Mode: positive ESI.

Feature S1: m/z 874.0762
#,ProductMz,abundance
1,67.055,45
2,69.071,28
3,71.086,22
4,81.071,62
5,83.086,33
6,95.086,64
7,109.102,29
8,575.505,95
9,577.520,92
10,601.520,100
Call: By mass alone: 109.102 C8H13+, 95.086 C7H11+, 83.086 C6H11+, 81.071 C6H9+, 67.055 C5H7+. Retention 16.6 min.

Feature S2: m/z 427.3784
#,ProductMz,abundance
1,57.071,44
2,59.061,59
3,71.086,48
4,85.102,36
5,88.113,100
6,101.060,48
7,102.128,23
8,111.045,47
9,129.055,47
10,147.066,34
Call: Tentative composition C26H51O4+. A better scan would help confirm this. Retention 18.0 min.
Ranked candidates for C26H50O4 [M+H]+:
- bis(8-methylnonyl) hexanedioate, CC(C)CCCCCCCOC(=O)CCCCC(=O)OCCCCCCCC(C)C: 10%
- didecyl hexanedioate, CCCCCCCCCCOC(=O)CCCCC(=O)OCCCCCCCCCC: 4%
- bis(2-propylheptyl) hexanedioate, CCCCCC(CCC)COC(=O)CCCCC(=O)OCC(CCC)CCCCC: 3%
- not listed: 83%

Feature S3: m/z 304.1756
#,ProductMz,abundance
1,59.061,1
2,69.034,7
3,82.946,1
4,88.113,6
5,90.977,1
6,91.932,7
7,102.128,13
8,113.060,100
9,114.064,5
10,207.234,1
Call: Fragments: 113.060 C6H9O2+, 69.034 C4H5O+. [M+NH4]+ of C14H22O6; best candidate, uncertain: C=C(C)C(=O)OCCOCCOCCOC(=O)C(=C)C. Likely class: Carboxylic acids and derivatives. Retention 18.6 min.
Ranked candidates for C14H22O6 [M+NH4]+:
- C=C(C)C(=O)OCCOCCOCCOC(=O)C(=C)C: 50%
- not listed: 50%

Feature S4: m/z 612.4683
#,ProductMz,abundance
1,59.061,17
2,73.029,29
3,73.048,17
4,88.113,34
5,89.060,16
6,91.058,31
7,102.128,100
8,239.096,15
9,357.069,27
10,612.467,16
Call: By mass alone: 102.128 C6H16N+, 89.060 C4H9O2+, 88.113 C5H14N+, 73.029 C3H5O2+, 59.061 C2H7N2+. Commonly read as 89.060 (polyethylene glycol unit), though other structures fit. Retention 18.8 min.

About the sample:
Source: Homo sapiens
Acquired on: Q-Exactive
Preparation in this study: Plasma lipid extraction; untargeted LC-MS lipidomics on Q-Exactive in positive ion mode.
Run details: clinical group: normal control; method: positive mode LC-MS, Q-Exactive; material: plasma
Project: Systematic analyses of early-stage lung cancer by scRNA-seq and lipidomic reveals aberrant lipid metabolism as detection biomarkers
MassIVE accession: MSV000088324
